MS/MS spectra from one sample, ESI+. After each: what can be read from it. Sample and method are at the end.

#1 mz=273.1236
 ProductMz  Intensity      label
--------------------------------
   70.0655      0.346   C4H8N+
   81.0701      0.207    C6H9+
   84.0810      0.489  C5H10N+
  112.0759      0.905 C6H10NO+
  119.0858      0.190   C9H11+
  121.0650      0.230   C8H9O+
  125.0963      0.477  C8H13O+
  130.0865      0.627 C6H12NO2+
  140.0708      0.934 C7H10NO2+
  159.0920      0.278 C10H11N2+
  202.0866      0.261 C12H12NO2+ (loss of C3H5NO)
  209.1080      0.214 C14H13N2+ (loss of CH2O2 + H2O)
  219.1383      0.257
  238.1805      0.326
  255.1131      0.637 C15H15N2O2+ (loss of H2O)
  256.1910      1.000
  257.1289      0.416
  273.1234      0.216 precursor
Identity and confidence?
Likely formula C15H16N2O3 ([M+H]+, ion C15H17N2O3+). Estimated probability 0.78. RT = 139 s

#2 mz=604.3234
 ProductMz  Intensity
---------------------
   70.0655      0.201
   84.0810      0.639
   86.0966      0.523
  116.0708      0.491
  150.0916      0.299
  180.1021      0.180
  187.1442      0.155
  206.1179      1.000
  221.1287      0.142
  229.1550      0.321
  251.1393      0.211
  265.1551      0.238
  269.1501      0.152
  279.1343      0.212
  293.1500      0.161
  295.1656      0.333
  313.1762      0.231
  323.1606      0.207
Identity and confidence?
Tentative formulas, best first: C31H46N3O9+ (100% of fragment height). Small ions: 150.0916 C9H12NO+, 116.0708 C5H10NO2+, 86.0966 C5H12N+, 84.0810 C5H10N+, 70.0655 C4H8N+. Commonly read as 86.0966 (leucine or isoleucine immonium), 84.0810 (lysine or pipecolate immonium), 70.0655 (proline immonium), though other structures fit. RT = 149 s

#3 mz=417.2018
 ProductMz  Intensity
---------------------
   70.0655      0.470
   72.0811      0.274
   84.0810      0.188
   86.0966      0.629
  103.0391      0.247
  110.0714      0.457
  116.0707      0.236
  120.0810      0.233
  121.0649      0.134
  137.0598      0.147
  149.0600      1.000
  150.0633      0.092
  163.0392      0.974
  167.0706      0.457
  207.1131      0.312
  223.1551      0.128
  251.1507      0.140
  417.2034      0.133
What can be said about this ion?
Small ions: 167.0706 C9H11O3+, 137.0598 C8H9O2+, 121.0649 C8H9O+, 120.0810 C8H10N+, 116.0707 C5H10NO2+, 110.0714 C5H8N3+, 103.0391 C4H7O3+, 86.0966 C5H12N+, 84.0810 C5H10N+, 72.0811 C4H10N+, 70.0655 C4H8N+. Commonly read as 120.0810 (phenylalanine immonium), 110.0714 (histidine immonium), 86.0966 (leucine or isoleucine immonium), though other structures fit. RT = 139 s

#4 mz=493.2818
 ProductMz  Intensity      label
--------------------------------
   70.0655      0.219   C4H8N+
   84.0810      0.412  C5H10N+
   86.0966      0.178  C5H12N+
   98.0966      0.812  C6H12N+
  100.0758      0.452 C5H10NO+
  112.1122      0.674  C7H14N+
  119.0493      0.303   C8H7O+
  120.0571      0.189  C8H8O+•
  129.1388      0.426 C7H17N2+
  155.1181      1.000 C8H15N2O+
  198.1603      0.344 C10H20N3O+
  212.1761      0.242 C11H22N3O+
  229.2026      0.301 C11H25N4O+
  240.1710      0.225 C12H22N3O2+
  251.0706      0.649 C16H11O3+
  265.0862      0.851 C17H13O3+
  464.2549      0.209 C27H34N3O4+ (loss of CH3N)
  493.2816      0.920 precursor
Annotation?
Tentatively O=C1C2c3cc(ccc3OC2c2ccc(O)cc2)C2CC(O)=NCCCN1CCCCNCCCN2 or a related isomer (C28H36N4O4, [M+H]+). Estimated probability 0.51. RT = 142 s.
Candidates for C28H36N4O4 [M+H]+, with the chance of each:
  37% O=C1C2c3cc(ccc3OC2c2ccc(O)cc2)C2CC(O)=NCCCN1CCCCNCCCN2
  6% O=C1CC2NCCCNCCCCN(CCCN1)C(=O)C=Cc1ccc(O)c(c1)Oc1ccc2cc1
  4% O=C1CC2NCCCCNCCCN(CCCN1)C(=O)C1c3cc2ccc3OC1c1ccc(O)cc1
  4% O=C1CC2NCCCNCCCCN(CCCN1)C(=O)C1c3c(cccc32)OC1c1ccc(O)cc1
  49% something else

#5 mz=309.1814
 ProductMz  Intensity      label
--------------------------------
   69.0703      0.111    C5H9+
   70.0655      0.141   C4H8N+
   72.0812      0.323  C4H10N+
   81.0338      0.112   C5H5O+
   81.0702      0.116    C6H9+
   93.0700      0.098    C7H9+
   96.0445      0.240  C5H6NO+
  109.1013      0.112   C8H13+
  114.0915      0.693 C6H12NO+
  124.0872      0.103
  131.1181      0.723 C6H15N2O+
  133.1013      0.110
  134.0602      0.423  C8H8NO+
  137.0600      0.269  C8H9O2+
  163.1233      0.183 C10H15N2+
  250.1442      0.092 C14H20NO3+ (loss of C2H5NO)
  251.0712      0.103
  309.1815      1.000 precursor
Which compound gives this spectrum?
Likely formula C16H24N2O4 ([M+H]+, ion C16H25N2O4+). A better scan would help confirm this. Estimated probability 0.72. RT = 138 s.
Candidates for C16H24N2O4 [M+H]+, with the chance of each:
  10% COc1cc(CCC(=O)NCCCCNC(C)=O)ccc1O (in silico)
  90% something else

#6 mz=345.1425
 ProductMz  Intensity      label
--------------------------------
   70.0655      0.250   C4H8N+
   72.0811      0.118  C4H10N+
   74.0605      0.125  C3H8NO+
   84.0810      0.459  C5H10N+
   86.0966      0.509  C5H12N+
  101.0711      0.159 C4H9N2O+
  116.0708      0.335 C5H10NO2+
  121.0650      0.176   C8H9O+
  130.0865      0.131 C6H12NO2+
  149.0600      0.153  C9H9O2+
  175.1238      0.207 C11H15N2+
  187.1443      1.000 C9H19N2O2+
  199.1078      0.238 C9H15N2O3+
  203.1180      0.127 C12H15N2O+
  204.0633      0.224 C9H11NNaO3+
  215.1394      0.198 C10H19N2O3+
  225.1236      0.127 C11H17N2O3+
  345.1430      0.840 precursor
Identity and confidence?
Tentative composition C16H22N2NaO5+. This ion alone may not settle the call. Estimated probability 0.59. RT = 140 s

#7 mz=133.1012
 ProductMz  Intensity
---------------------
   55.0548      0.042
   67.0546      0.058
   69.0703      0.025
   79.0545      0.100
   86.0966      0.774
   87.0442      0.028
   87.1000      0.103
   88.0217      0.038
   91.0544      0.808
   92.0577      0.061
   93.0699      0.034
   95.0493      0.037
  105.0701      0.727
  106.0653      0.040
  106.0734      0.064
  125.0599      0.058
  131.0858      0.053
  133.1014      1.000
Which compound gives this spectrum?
Losses from the precursor: C2H4 to 105.0701, C3H6 to 91.0544. Small ions: 131.0858 C10H11+, 105.0701 C8H9+, 91.0544 C7H7+, 79.0545 C6H7+, 67.0546 C5H7+. Commonly read as 91.0544 (benzyl or tropylium), though other structures fit. RT = 139 s

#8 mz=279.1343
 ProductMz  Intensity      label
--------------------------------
   82.0654      0.437   C5H8N+
   84.0810      0.221  C5H10N+
   86.0966      0.235  C5H12N+
   94.0652      0.203   C6H8N+
  120.0809      0.814  C8H10N+
  122.0602      0.518  C7H8NO+
  128.0708      0.268 C6H10NO2+
  134.0966      0.351  C9H12N+
  146.0966      0.349 C10H12N+
  148.0759      0.167 C9H10NO+
  148.1122      0.855 C10H14N+
  158.0967      0.157 C11H12N+
  175.1232      1.000 C11H15N2+
  191.0704      0.364 C11H11O3+ (loss of C3H8N2O)
  191.1180      0.266 C11H15N2O+ (loss of C3H4O3)
  192.1020      0.245 C11H14NO2+ (loss of C3H5NO2)
  219.1131      0.193 C12H15N2O2+ (loss of C2H4O2)
  237.1236      0.271 C12H17N2O3+ (loss of C2H2O)
What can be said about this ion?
Tentative composition C14H19N2O4+. Estimated probability 0.52. RT = 140 s

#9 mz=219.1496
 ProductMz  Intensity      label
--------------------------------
   72.0811      0.176  C4H10N+
   93.0700      0.032
  103.0544      0.036
  107.0857      0.078   C8H11+
  121.1013      0.099
  131.0493      1.000 C9H7O+ (loss of C4H12N2)
  132.0527      0.104
  137.0963      0.079 C9H13O+ (loss of C4H6N2)
  149.0963      0.113 C10H13O+ (loss of C3H6N2)
  165.0912      0.195
  167.1069      0.089
  185.1175      0.055
  202.1228      0.700 C13H16NO+ (loss of NH3)
  203.1263      0.096
  219.1495      0.282 precursor
Which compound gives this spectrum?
[M+H]+ of C13H18N2O; best candidate, uncertain: Cinnamoyl putrescin, NCCCCNC(=O)C=Cc1ccccc1. Estimated probability 0.64. RT = 143 s.
Candidates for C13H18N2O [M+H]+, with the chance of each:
  64% Cinnamoyl putrescin, NCCCCNC(=O)C=Cc1ccccc1
  36% something else

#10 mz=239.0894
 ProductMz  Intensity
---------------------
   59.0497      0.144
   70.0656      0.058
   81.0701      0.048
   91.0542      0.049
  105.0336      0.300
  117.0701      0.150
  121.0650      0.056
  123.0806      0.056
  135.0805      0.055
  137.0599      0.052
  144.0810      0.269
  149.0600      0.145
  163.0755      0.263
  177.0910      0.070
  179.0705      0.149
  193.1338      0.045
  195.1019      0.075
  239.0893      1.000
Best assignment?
Small ions: 144.0810 C10H10N+, 123.0806 C8H11O+, 81.0701 C6H9+, 70.0656 C4H8N+, 59.0497 C3H7O+. Commonly read as 70.0656 (proline immonium), though other structures fit. RT = 145 s

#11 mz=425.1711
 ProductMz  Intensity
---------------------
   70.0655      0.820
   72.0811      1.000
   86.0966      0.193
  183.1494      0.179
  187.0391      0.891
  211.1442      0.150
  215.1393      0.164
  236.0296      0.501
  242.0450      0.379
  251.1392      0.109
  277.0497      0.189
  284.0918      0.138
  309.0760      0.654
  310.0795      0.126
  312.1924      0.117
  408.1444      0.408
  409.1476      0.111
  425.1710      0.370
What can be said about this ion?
Tentative formulas, best first: C23H25N2O6+ (80% of fragment height); C15H29N4O8S+ (80% of fragment height). Under C23H25N2O6+: fragment formulas: 408.1444 C23H22NO6+, 309.0760 C18H13O5+, 284.0918 C16H14NO4+, 277.0497 C17H9O4+, 251.1392 C13H19N2O3+, 242.0450 C13H8NO4+, 211.1442 C11H19N2O2+, 187.0391 C11H7O3+, 86.0966 C5H12N+, 72.0811 C4H10N+, 70.0655 C4H8N+. Losses from the precursor: NH3 to 408.1444. RT = 140 s

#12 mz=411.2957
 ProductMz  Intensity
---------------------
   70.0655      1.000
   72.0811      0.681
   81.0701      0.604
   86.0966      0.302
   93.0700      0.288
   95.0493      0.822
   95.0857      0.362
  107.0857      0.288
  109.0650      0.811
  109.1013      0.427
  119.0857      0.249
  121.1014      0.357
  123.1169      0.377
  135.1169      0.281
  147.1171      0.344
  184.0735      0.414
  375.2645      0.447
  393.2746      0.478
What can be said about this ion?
Small ions: 147.1171 C11H15+, 123.1169 C9H15+, 119.0857 C9H11+, 109.1013 C8H13+, 109.0650 C7H9O+, 107.0857 C8H11+, 95.0857 C7H11+, 95.0493 C6H7O+, 93.0700 C7H9+, 86.0966 C5H12N+, 81.0701 C6H9+, 72.0811 C4H10N+, 70.0655 C4H8N+. Commonly read as 70.0655 (proline immonium), though other structures fit. RT = 144 s

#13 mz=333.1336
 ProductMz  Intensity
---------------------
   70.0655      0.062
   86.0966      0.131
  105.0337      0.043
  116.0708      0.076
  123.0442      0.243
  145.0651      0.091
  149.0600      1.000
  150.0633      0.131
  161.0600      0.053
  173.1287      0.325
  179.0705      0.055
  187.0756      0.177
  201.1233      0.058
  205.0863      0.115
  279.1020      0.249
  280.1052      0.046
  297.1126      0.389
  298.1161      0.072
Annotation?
Losses from the precursor: 2 H2O to 297.1126, 3 H2O to 279.1020, C6H10O4 to 187.0756. Small ions: 173.1287 C8H17N2O2+, 123.0442 C7H7O2+, 116.0708 C5H10NO2+, 86.0966 C5H12N+, 70.0655 C4H8N+. RT = 148 s

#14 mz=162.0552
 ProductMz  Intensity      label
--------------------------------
   84.9598      0.020
   91.0544      0.033 C7H7+ (loss of C2HNO2)
  105.0337      0.326 C7H5O+ (loss of C2H3NO)
  107.0493      0.021 C7H7O+ (loss of C2HNO)
  107.0857      0.022
  116.0496      0.017 C8H6N+ (loss of CH2O2)
  116.0708      0.065
  117.0700      0.026
  118.0652      0.060 C8H8N+ (loss of CO2)
  119.0856      0.019
  122.0602      0.192
  131.0495      0.021
  135.0807      0.027
  136.0758      0.028
  144.0446      0.022 C9H6NO+ (loss of H2O)
  145.1013      0.022
  146.0602      0.033
  162.0552      1.000 precursor
What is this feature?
Likely formula C9H7NO2 ([M+H]+, ion C9H8NO2+). A better scan would help confirm this. Estimated probability 0.90. RT = 144 s.
Candidates, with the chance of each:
  17% Hippuric acid, O=C(O)CNC(=O)c1ccccc1 as [M+H-H2O]+
  8% 2-phenyloxazol-5(4H)-one, O=C1CN=C(c2ccccc2)O1 as [M+H]+
  6% 2-isocyanato-1-phenylethanone, O=C=NCC(=O)c1ccccc1 as [M+H]+
  5% 3-imino-1-phenylpropane-1,2-dione, N=CC(=O)C(=O)c1ccccc1 as [M+H]+
  64% something else

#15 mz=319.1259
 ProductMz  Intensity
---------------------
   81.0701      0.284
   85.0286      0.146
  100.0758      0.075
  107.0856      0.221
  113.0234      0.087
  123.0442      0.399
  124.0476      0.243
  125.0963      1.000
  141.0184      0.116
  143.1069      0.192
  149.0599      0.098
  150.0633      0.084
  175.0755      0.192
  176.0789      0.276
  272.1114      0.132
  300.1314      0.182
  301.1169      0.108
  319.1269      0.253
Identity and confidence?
Small ions: 143.1069 C8H15O2+, 141.0184 C6H5O4+, 125.0963 C8H13O+, 123.0442 C7H7O2+, 113.0234 C5H5O3+, 107.0856 C8H11+, 100.0758 C5H10NO+, 85.0286 C4H5O2+, 81.0701 C6H9+. RT = 140 s

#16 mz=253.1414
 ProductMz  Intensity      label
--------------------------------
   81.0701      0.032    C6H9+
   93.0700      0.024    C7H9+
   95.0856      0.038   C7H11+
   97.0649      0.026   C6H9O+
  105.0701      0.022    C8H9+
  107.0856      0.028   C8H11+
  109.1013      0.024   C8H13+
  119.0858      0.036   C9H11+
  133.1014      0.044
  135.1170      0.108
  147.1170      0.024  C11H15+
  151.1122      0.029 C10H15O+
  175.1122      0.030 C12H15O+ (loss of H7NaO3)
  217.1228      0.023
  235.1325      0.031
  235.1701      0.022
  236.0380      0.229
  253.1415      1.000 precursor
What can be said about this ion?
Tentative composition C12H22NaO4+. Estimated probability 0.76. RT = 147 s.
Candidates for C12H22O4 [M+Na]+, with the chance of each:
  11% Dodecanedioic acid, O=C(O)CCCCCCCCCCC(=O)O
  89% something else

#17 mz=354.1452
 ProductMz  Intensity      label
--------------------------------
   70.0656      0.487   C4H8N+
   84.0811      0.107  C5H10N+
   86.0966      0.137  C5H12N+
  110.0714      0.125  C5H8N3+
  118.0653      0.162   C8H8N+
  120.0809      0.097  C8H10N+
  130.0654      0.223   C9H8N+
  150.0552      0.360 C8H8NO2+
  152.0709      0.306 C8H10NO2+
  156.0770      0.209 C6H10N3O2+
  162.0552      1.000 C9H8NO2+
  163.0869      0.113 C9H11N2O+
  211.1442      0.099
  225.0873      0.224 C10H13N2O4+
  275.1179      0.118 C18H15N2O+ (loss of CH5NO3)
  281.1288      0.206 C17H17N2O2+ (loss of C2H3NO2)
  310.1563      0.101 C18H20N3O2+ (loss of CO2)
  354.1457      0.131 precursor
What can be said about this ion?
Likely formula C19H19N3O4 ([M+H]+, ion C19H20N3O4+). A better scan would help confirm this. Estimated probability 0.82. RT = 143 s.
Candidates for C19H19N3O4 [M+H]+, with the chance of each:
  37% Cc1ncc(CO)c(C2NC(C(=O)O)Cc3c2[nH]c2ccccc32)c1O
  7% Cc1ncc(CO)c(C=NC(Cc2c[nH]c3ccccc23)C(=O)O)c1O
  3% O=C(O)C1=CC(=CC=NC(Cc2c[nH]c3ccccc23)C(=O)O)CCN1
  53% something else

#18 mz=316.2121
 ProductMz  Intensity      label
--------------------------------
   60.0813      0.088  C3H10N+
   67.0546      0.047    C5H7+
   85.0286      0.216  C4H5O2+
   86.0966      0.298  C5H12N+
  109.1014      1.000   C8H13+
  110.1047      0.096
  130.0864      0.049 C6H12NO2+
  137.0963      0.106  C9H13O+
  149.0599      0.105  C9H9O2+
  150.0632      0.068
  155.1068      0.167 C9H15O2+
  157.1337      0.142
  158.1178      0.095 C8H16NO2+
  173.1174      0.097 C9H17O3+
  182.1177      0.048 C10H16NO2+
  185.1285      0.047
  271.1080      0.260
  316.2122      0.529 precursor
What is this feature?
Tentatively the lipid CAR 9:1;O (C16H29NO5, [M+H]+). Estimated probability 0.59. RT = 147 s

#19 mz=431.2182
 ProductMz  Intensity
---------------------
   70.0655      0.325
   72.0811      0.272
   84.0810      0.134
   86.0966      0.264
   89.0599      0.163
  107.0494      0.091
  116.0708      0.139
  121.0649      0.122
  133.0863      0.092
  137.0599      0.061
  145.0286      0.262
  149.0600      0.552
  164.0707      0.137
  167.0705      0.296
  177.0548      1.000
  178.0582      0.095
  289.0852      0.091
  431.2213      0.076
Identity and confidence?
Tentative formulas, best first: C23H31N2O6+ (91% of fragment height). The first would be C23H30N2O6 as [M+H]+. Under C23H31N2O6+: main product ions: 177.0548 C10H9O3+, 167.0705 C9H11O3+, 164.0707 C9H10NO2+, 149.0600 C9H9O2+, 145.0286 C9H5O2+, 137.0599 C8H9O2+, 121.0649 C8H9O+, 116.0708 C5H10NO2+, 107.0494 C7H7O+, 86.0966 C5H12N+, 84.0810 C5H10N+, 72.0811 C4H10N+, 70.0655 C4H8N+. RT = 144 s

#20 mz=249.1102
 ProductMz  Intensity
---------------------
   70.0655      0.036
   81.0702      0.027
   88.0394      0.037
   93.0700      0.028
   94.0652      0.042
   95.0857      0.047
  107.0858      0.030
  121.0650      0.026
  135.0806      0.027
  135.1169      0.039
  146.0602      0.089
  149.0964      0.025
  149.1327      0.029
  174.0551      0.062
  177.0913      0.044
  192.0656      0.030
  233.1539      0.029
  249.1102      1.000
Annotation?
Small ions: 149.1327 C11H17+, 149.0964 C10H13O+, 135.0806 C9H11O+, 121.0650 C8H9O+, 107.0858 C8H11+, 95.0857 C7H11+, 94.0652 C6H8N+, 93.0700 C7H9+, 88.0394 C3H6NO2+, 81.0702 C6H9+, 70.0655 C4H8N+. Commonly read as 70.0655 (proline immonium), though other structures fit. RT = 143 s

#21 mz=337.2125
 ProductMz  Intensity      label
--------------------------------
   81.0701      0.034
   99.0806      0.044  C6H11O+
  105.0700      0.052    C8H9+
  120.0810      0.031
  144.1385      0.139 C8H18NO+
  160.1123      0.233 C11H14N+
  162.0551      0.050 C9H8NO2+
  178.1228      1.000 C11H16NO+
  179.1261      0.115
  191.1180      0.051 C11H15N2O+
  337.2127      0.193 precursor
Annotation?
Likely formula C18H28N2O4 ([M+H]+, ion C18H29N2O4+). Estimated probability 0.79. RT = 148 s

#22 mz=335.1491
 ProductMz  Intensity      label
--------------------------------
   70.0655      0.080
   84.0810      0.073
  123.0442      1.000  C7H7O2+
  125.0963      0.154  C8H13O+
  137.0599      0.149  C8H9O2+
  138.0915      0.108
  149.0600      0.282  C9H9O2+
  151.0755      0.078 C9H11O2+
  163.0756      0.180 C10H11O2+
  175.0756      0.729 C11H11O2+
  176.0786      0.087
  193.0861      0.118 C11H13O3+
  196.0970      0.084
  200.0918      0.089
  235.1695      0.151 C15H23O2+ (loss of C3O4)
  299.1282      0.443 C18H19O4+ (loss of 2 H2O)
  300.1314      0.076
  318.1818      0.112
Best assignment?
Likely formula C18H22O6 ([M+H]+, ion C18H23O6+). Estimated probability 0.77. RT = 142 s.
Candidates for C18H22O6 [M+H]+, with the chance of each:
  12% OCC(Cc1cc(O)cc(O)c1)C(CO)Cc1cc(O)cc(O)c1 (in silico)
  7% OCC(Cc1ccc(O)c(O)c1)C(CO)Cc1ccc(O)c(O)c1
  81% something else

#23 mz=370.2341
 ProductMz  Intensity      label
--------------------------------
   70.0655      0.628   C4H8N+
   72.0811      0.268  C4H10N+
   81.0701      0.284    C6H9+
   84.0810      0.420  C5H10N+
   86.0966      0.591  C5H12N+
  107.0857      0.208   C8H11+
  109.0650      0.207   C7H9O+
  110.0715      0.675  C5H8N3+
  116.0708      0.562 C5H10NO2+
  121.0649      0.193   C8H9O+
  136.0760      0.198 C8H10NO+
  146.0602      0.215  C9H8NO+
  156.0770      0.209 C6H10N3O2+
  162.0554      0.302 C9H8NO2+
  245.1179      0.365 C15H17O3+
  311.1582      0.330
  324.2287      0.206 C17H30N3O3+ (loss of CH2O2)
  370.2346      1.000 precursor
What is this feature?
Tentative composition C18H32N3O5+. A better scan would help confirm this. Estimated probability 0.83. RT = 141 s

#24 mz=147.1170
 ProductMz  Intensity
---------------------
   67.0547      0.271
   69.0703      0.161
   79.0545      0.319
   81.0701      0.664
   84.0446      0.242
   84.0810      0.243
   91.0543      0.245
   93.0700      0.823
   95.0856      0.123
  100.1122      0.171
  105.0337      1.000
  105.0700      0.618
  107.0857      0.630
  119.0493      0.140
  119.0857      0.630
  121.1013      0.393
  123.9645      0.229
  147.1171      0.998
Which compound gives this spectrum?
Losses from the precursor: C2H4 to 119.0857, C3H6 to 105.0700, C4H8 to 91.0543, C5H8 to 79.0545. Small ions: 119.0857 C9H11+, 107.0857 C8H11+, 105.0700 C8H9+, 95.0856 C7H11+, 93.0700 C7H9+, 91.0543 C7H7+, 81.0701 C6H9+, 79.0545 C6H7+, 69.0703 C5H9+, 67.0547 C5H7+. Commonly read as 91.0543 (benzyl or tropylium), though other structures fit. RT = 147 s

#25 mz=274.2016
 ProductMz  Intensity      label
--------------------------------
   70.0655      0.690   C4H8N+
   81.0701      0.351    C6H9+
   85.0650      0.197   C5H9O+
   86.0966      0.215  C5H12N+
   93.0698      0.168    C7H9+
   95.0856      0.187   C7H11+
  107.0857      0.163   C8H11+
  133.1014      0.214
  154.1231      0.171 C9H16NO+
  193.1224      0.155 C12H17O2+ (loss of C2H11NO2)
  214.1803      0.197 C12H24NO2+ (loss of C2H4O2)
  221.1543      0.209 C14H21O2+ (loss of 2 H2O + NH3)
  228.1022      0.508
  229.0972      1.000
  240.1961      0.191
  256.1912      0.418 C14H26NO3+ (loss of H2O)
  258.2065      0.427
  274.2020      0.231 precursor
Best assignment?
Tentative composition C14H28NO4+. Estimated probability 0.70. RT = 145 s

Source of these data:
Species: Mus musculus
Acquired on: Q Exactive
Method: C18 positive mode DDA Q Exactive
Material: feces
Dataset: Maternal Infant Mouse Antibiotics
Keywords: antibiotics, milk
MassIVE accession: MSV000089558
